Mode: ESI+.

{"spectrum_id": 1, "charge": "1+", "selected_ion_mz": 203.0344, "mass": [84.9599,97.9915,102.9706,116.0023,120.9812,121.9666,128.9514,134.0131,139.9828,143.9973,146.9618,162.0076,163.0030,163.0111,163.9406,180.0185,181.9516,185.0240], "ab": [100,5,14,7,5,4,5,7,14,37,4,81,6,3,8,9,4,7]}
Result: Probably not a sample metabolite as such: calcium adduct ion, CaC5H11N2O4+. Estimated probability 0.66. Retention 0.1 min.

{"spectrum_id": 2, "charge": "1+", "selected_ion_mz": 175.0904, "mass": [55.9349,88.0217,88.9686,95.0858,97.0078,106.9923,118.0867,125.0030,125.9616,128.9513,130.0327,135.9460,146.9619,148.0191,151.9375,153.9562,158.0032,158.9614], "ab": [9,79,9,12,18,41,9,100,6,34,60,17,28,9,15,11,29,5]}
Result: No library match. No confident formula. Precursor loses C2H7N to 130.0327. Fragments with one fitting formula: 95.0858 C7H11+. Retention 0.1 min.

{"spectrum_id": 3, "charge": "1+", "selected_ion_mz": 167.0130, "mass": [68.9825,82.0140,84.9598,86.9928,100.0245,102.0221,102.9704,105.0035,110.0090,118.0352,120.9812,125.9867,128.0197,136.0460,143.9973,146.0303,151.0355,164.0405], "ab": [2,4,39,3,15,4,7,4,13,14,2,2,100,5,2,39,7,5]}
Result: Probably not a sample metabolite as such: calcium adduct ion, CaC5H7N2O2+. A better scan would help confirm this. Estimated probability 0.84. Retention 0.2 min.

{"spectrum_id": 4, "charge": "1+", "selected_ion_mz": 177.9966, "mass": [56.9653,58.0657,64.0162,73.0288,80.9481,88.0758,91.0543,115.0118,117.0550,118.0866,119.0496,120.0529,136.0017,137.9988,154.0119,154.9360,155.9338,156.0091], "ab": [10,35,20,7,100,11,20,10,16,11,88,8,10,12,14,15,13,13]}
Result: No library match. No confident formula. Retention 0.3 min.

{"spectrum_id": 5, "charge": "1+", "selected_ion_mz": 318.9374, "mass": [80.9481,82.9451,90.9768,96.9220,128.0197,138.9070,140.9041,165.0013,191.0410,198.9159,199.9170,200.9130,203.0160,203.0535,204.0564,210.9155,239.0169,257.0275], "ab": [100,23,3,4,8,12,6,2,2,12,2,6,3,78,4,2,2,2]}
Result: Likely inorganic or metal-containing ion. Estimated probability 0.80. Retention 0.3 min.

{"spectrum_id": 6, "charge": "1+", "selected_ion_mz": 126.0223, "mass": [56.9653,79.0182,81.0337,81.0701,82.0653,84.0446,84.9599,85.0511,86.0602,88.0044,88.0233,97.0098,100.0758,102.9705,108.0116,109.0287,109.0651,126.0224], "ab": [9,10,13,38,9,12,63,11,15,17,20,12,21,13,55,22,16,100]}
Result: Tentative composition C2H8NO3S+. Some main peaks are unassigned, so the spectrum may be mixed. Retention 0.3 min.

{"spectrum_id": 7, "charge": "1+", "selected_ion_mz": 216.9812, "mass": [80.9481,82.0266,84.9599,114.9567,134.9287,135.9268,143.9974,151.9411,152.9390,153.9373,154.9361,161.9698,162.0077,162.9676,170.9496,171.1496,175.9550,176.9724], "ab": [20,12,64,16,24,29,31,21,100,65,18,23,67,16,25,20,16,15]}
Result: Likely inorganic or metal-containing ion. Estimated probability 0.65. Retention 0.3 min.

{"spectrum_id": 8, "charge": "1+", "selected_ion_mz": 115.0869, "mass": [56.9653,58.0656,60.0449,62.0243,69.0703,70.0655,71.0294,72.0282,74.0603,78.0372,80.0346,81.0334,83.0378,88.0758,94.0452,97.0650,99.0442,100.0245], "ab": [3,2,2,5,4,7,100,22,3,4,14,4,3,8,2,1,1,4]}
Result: Ion C5H11N2O+, likely [M+H]+ of C5H10N2O; structure open. Some main peaks are unassigned, so the spectrum may be mixed. Retention 0.3 min.

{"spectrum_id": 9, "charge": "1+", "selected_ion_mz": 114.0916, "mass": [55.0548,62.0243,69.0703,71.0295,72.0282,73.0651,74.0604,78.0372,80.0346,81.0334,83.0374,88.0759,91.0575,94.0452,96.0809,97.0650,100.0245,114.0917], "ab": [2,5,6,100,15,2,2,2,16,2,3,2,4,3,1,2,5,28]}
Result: Tentative composition C6H12NO+. Some main peaks are unassigned, so the spectrum may be mixed. Retention 0.4 min.

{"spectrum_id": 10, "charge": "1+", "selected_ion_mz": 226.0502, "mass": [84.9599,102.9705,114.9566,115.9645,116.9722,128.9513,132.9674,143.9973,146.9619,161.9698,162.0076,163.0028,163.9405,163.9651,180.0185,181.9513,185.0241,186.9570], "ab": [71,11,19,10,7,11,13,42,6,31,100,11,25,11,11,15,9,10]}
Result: Probably not a sample metabolite as such: calcium adduct ion, CaC7H12N3O3+. Estimated probability 0.57. Retention 0.7 min.

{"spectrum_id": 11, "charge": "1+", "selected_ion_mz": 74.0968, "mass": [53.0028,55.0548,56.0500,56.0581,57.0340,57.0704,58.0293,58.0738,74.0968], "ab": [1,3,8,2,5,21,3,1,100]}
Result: Composition C4H12N+; not identified further. Likely class: Organonitrogen compounds. Estimated probability 1.00. Retention 0.8 min.
Peak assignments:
- 74.0968 C4H12N+ precursor
- 57.0704 C4H9+ (NH3 lost)

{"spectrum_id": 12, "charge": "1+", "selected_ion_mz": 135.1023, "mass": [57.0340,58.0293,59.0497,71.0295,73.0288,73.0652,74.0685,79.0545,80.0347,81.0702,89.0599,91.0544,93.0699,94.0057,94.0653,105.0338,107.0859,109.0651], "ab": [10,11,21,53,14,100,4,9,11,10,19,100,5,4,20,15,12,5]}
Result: Ion C6H15O3+, likely [M+H]+ of C6H14O3; structure open. Retention 1.0 min.

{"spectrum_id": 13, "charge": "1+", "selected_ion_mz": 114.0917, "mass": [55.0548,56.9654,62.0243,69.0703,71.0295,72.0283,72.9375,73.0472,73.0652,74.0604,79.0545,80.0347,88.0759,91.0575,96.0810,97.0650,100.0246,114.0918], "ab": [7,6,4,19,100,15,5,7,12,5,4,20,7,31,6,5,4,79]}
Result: Composition C6H12NO+; not identified further. Some main peaks are unassigned, so the spectrum may be mixed. Retention 1.0 min.

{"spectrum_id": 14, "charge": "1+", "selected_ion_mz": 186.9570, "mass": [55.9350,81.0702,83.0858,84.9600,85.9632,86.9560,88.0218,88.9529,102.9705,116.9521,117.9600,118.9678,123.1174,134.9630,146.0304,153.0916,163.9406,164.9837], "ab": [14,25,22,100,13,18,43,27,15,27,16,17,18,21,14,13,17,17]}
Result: Likely inorganic or metal-containing ion. Estimated probability 0.65. Retention 1.1 min.

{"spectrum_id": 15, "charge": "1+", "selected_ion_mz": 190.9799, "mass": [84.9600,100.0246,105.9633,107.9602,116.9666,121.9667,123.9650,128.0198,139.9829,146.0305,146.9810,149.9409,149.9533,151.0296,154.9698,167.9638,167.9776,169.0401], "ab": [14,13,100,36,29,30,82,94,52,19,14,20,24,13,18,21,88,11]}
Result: Likely inorganic or metal-containing ion. Estimated probability 0.80. Retention 1.1 min.

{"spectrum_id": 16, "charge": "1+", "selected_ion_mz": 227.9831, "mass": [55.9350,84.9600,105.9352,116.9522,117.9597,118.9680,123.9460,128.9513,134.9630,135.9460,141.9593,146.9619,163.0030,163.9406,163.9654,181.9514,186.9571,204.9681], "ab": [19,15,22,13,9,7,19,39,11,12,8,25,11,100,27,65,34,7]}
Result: Likely inorganic or metal-containing ion. Estimated probability 0.80. Retention 1.2 min.

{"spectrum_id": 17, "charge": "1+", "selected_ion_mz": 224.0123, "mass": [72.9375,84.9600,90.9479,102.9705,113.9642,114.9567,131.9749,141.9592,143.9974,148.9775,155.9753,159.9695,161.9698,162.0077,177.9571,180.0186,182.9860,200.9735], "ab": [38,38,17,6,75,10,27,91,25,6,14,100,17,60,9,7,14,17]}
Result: Likely inorganic or metal-containing ion. Estimated probability 0.80. Retention 1.2 min.

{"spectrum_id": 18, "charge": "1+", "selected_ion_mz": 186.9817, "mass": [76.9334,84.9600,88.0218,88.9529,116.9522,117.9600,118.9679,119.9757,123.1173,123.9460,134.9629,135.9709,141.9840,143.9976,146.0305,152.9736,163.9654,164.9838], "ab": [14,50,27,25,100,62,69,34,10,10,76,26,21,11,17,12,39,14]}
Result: Likely inorganic or metal-containing ion. Estimated probability 0.80. Retention 1.3 min.

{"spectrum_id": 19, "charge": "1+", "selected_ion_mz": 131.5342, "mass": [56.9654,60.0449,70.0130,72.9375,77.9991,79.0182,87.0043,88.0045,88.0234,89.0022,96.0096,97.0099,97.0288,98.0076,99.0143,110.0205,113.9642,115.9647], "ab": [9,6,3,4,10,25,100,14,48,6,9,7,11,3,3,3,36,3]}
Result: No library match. No confident formula. Retention 1.4 min.

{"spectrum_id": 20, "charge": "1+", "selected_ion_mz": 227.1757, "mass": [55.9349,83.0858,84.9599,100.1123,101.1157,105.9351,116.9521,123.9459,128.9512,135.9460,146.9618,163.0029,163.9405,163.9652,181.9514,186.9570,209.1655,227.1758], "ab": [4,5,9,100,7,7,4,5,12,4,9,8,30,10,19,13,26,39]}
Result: Tentative composition C12H23N2O2+. Estimated probability 0.80. Retention 1.4 min.
Ranked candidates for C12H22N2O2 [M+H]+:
- 1,8-diazacyclotetradecane-2,7-dione, O=C1CCCCC(=O)NCCCCCCN1 (0.35)
- 3-(2-methylbutyl)-6-propan-2-ylpiperazine-2,5-dione, CCC(C)CC1NC(=O)C(C(C)C)NC1=O (0.04)
- none of these (0.61)
Peak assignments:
- 227.1758 C12H23N2O2+ precursor
- 209.1655 C12H21N2O+ (H2O lost)
- 100.1123 C6H14N+
- 83.0858 C6H11+

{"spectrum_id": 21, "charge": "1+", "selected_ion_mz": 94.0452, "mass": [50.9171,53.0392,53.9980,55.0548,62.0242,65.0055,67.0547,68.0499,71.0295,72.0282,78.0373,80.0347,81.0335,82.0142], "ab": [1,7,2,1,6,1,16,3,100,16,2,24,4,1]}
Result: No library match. No confident formula. Retention 1.5 min.

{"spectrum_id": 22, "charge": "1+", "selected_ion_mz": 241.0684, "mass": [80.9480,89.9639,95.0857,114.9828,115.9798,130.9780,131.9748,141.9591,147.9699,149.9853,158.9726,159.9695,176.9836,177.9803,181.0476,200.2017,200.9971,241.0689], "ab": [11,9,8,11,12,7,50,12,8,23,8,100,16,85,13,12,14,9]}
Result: Composition C9H14NaO6+; not identified further. Some main peaks are unassigned, so the spectrum may be mixed. Retention 1.5 min.

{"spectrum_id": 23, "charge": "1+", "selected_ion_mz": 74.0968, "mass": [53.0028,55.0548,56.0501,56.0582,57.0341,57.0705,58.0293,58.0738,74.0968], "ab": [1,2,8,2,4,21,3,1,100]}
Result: Composition C4H12N+; not identified further. Likely class: Organonitrogen compounds. Estimated probability 1.00. Retention 1.5 min.
Peak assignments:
- 74.0968 C4H12N+ precursor
- 57.0705 C4H9+ (NH3 lost)

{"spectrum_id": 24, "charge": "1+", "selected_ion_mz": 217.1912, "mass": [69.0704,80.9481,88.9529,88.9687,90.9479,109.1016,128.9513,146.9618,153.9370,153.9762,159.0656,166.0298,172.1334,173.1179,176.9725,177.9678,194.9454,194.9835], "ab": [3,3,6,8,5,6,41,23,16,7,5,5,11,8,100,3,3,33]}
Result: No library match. No confident formula. Precursor loses C2H7N to 172.1334. Fragments with one fitting formula: 109.1016 C8H13+. Retention 1.5 min.

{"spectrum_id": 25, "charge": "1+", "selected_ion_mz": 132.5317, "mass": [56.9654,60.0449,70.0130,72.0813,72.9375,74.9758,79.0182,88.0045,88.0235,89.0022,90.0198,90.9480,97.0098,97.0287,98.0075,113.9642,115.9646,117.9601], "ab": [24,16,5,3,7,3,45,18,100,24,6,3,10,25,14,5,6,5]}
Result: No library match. No confident formula. Retention 1.6 min.

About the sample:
MS platform: Q-Exactive
Study design: Fecal metabolomes of atherosclerosis-prone knockout mice on a high-fat diet were followed over time. Mice were exposed to intermittent hypoxia and hypercapnia (a model of sleep apnea) or room air to find gut metabolites predicting exposure.
Sample: run type: blank
Data set: assorted dataset
